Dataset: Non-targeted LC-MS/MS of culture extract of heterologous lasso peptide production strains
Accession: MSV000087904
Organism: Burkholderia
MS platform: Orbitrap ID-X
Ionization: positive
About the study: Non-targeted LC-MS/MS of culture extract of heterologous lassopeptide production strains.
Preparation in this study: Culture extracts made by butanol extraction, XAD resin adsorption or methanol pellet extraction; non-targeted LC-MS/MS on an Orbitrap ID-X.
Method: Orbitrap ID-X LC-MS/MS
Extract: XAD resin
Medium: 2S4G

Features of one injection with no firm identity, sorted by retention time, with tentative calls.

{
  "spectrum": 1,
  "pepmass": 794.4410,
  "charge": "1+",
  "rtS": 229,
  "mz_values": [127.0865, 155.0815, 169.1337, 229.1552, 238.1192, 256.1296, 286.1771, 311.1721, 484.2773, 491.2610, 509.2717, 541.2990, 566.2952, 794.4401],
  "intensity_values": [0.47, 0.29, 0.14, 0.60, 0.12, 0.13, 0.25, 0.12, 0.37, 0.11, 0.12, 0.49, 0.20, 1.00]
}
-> Fragments with one fitting formula: 169.1337 C9H17N2O+.

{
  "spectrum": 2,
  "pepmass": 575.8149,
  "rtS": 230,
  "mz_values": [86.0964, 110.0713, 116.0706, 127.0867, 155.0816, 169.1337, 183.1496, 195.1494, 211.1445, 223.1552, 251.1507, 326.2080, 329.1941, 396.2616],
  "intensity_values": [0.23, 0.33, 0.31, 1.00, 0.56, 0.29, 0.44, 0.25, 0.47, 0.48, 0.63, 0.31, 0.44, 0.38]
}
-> Fragments with one fitting formula: 169.1337 C9H17N2O+, 116.0706 C5H10NO2+, 110.0713 C5H8N3+, 86.0964 C5H12N+.

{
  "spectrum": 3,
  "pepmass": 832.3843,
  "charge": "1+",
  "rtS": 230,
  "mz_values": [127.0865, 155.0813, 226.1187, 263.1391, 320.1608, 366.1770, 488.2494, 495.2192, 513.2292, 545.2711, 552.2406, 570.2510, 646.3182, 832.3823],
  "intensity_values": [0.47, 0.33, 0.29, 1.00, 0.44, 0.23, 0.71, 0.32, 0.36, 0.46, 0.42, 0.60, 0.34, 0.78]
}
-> No confident match or formula.

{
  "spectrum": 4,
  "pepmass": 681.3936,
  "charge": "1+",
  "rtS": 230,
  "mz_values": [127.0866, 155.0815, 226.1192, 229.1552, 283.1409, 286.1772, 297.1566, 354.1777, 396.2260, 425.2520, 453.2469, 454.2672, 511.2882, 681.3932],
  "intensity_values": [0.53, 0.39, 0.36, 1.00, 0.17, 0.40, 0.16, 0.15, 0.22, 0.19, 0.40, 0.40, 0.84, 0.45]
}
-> Ion formula probably C31H53N8O9+. This ion alone may not settle the call. Confidence 0.58.
Assigned peaks: 226.1192: C10H16N3O3+; 229.1552: C11H21N2O3+; 354.1777: C15H24N5O5+; 454.2672: C21H36N5O6+; 511.2882: C23H39N6O7+ (loss of C8H14N2O2); 681.3932: C31H53N8O9+ precursor

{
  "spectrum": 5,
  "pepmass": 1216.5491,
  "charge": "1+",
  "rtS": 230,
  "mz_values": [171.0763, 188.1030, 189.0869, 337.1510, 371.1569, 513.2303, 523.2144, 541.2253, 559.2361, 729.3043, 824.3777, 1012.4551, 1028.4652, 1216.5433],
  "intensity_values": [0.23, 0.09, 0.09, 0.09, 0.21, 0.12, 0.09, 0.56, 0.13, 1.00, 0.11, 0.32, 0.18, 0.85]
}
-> Fragments with one fitting formula: 171.0763 C7H11N2O3+.

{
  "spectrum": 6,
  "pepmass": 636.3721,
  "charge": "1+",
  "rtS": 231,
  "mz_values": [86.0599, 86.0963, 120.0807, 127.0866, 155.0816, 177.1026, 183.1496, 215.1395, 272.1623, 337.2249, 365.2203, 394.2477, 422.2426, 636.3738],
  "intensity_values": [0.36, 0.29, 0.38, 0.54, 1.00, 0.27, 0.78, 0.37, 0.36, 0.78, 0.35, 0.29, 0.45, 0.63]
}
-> Ion formula probably C30H50N7O8+. This ion alone may not settle the call. Confidence 0.70.
Assigned peaks: 86.0599: C4H8NO+; 86.0963: C5H12N+; 120.0807: C8H10N+; 177.1026: C10H13N2O+; 183.1496: C10H19N2O+; 215.1395: C10H19N2O3+; 272.1623: C13H18N7+; 422.2426: C22H34N2O6+•; 636.3738: C30H50N7O8+ precursor

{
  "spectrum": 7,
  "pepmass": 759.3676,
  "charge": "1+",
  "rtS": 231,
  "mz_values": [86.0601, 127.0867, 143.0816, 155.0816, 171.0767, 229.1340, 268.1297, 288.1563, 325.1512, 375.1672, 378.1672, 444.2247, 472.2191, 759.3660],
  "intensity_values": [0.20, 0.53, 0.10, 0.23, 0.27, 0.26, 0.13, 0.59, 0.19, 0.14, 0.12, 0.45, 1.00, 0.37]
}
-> Fragments with one fitting formula: 171.0767 C7H11N2O3+, 143.0816 C6H11N2O2+, 86.0601 C4H8NO+.

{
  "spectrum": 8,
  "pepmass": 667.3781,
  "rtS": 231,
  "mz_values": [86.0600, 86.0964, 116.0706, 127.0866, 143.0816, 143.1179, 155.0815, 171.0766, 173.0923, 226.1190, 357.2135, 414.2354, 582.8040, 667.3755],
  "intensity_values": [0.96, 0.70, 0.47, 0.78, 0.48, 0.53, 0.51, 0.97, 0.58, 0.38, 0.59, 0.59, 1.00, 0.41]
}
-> Fragments with one fitting formula: 173.0923 C7H13N2O3+, 171.0766 C7H11N2O3+, 143.1179 C7H15N2O+, 143.0816 C6H11N2O2+, 116.0706 C5H10NO2+, 86.0964 C5H12N+, 86.0600 C4H8NO+.

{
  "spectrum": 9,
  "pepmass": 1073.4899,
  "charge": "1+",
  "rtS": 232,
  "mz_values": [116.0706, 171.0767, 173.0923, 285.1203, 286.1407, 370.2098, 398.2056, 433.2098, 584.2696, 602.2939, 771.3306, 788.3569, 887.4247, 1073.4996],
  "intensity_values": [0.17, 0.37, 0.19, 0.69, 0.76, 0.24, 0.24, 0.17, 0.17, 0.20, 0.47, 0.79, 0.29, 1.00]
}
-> Fragments with one fitting formula: 173.0923 C7H13N2O3+, 171.0767 C7H11N2O3+, 116.0706 C5H10NO2+.

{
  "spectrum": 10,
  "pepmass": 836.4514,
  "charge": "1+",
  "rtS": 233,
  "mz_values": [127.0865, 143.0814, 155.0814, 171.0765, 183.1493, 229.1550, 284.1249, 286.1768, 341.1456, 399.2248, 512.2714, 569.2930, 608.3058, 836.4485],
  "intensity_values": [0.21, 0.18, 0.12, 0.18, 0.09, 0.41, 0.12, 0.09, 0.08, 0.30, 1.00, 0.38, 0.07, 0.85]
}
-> Fragments with one fitting formula: 171.0765 C7H11N2O3+, 143.0814 C6H11N2O2+.

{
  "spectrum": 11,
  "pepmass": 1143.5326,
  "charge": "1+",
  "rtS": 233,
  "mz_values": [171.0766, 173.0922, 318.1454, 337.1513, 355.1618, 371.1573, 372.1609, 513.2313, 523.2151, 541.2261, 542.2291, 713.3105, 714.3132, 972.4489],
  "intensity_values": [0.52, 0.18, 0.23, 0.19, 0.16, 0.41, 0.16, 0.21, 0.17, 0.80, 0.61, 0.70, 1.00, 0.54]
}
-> Fragments with one fitting formula: 173.0922 C7H13N2O3+, 171.0766 C7H11N2O3+.

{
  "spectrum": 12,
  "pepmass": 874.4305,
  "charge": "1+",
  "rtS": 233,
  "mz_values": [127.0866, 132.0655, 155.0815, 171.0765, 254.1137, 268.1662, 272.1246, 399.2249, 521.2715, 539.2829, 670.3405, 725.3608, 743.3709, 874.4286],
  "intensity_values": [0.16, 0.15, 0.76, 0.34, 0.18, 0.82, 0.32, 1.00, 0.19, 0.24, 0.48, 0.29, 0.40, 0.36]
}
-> Fragments with one fitting formula: 171.0765 C7H11N2O3+, 132.0655 C5H10NO3+.

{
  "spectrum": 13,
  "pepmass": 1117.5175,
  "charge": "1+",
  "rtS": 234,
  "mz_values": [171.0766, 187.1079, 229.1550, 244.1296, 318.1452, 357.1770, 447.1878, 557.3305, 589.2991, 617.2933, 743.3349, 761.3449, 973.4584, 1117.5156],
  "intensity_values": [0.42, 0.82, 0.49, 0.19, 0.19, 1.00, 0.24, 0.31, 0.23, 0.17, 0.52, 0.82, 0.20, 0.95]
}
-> Fragments with one fitting formula: 171.0766 C7H11N2O3+.

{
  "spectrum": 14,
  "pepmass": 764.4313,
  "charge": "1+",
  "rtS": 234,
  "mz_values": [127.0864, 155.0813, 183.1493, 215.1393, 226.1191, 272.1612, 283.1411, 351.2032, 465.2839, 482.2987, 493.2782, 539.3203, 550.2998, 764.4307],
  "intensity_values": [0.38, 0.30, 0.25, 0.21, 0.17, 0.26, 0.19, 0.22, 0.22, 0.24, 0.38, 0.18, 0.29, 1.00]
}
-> Ion formula probably C35H58N9O10+. Confidence 0.77.
Assigned peaks: 183.1493: C10H19N2O+; 215.1393: C10H19N2O3+; 226.1191: C10H16N3O3+; 764.4307: C35H58N9O10+ precursor
Possible structures for C35H57N9O10 [M+H]+ (probability): CCC(C)C(NC(=O)C1CCCN1C(=O)CNC(=O)C(C)NC(=O)C1CCCN1C(=O)CN)C(=O)NCC(=O)N1CCCC1C(=O)NC(C(=O)O)C(C)C 19%; CC(C)CC(NC(=O)C1CCCN1C(=O)CNC(=O)C(C)NC(=O)C1CCCN1C(=O)CN)C(=O)NCC(=O)N1CCCC1C(=O)NC(C(=O)O)C(C)C (in silico) 7%; not listed 74%

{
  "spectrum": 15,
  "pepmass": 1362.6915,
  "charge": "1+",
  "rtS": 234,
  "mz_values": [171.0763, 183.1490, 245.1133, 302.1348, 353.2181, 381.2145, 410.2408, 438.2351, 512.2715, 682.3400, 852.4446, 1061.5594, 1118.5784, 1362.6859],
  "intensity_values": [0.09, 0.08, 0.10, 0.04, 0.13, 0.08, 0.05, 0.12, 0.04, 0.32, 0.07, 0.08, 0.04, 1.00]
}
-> Fragments with one fitting formula: 171.0763 C7H11N2O3+.
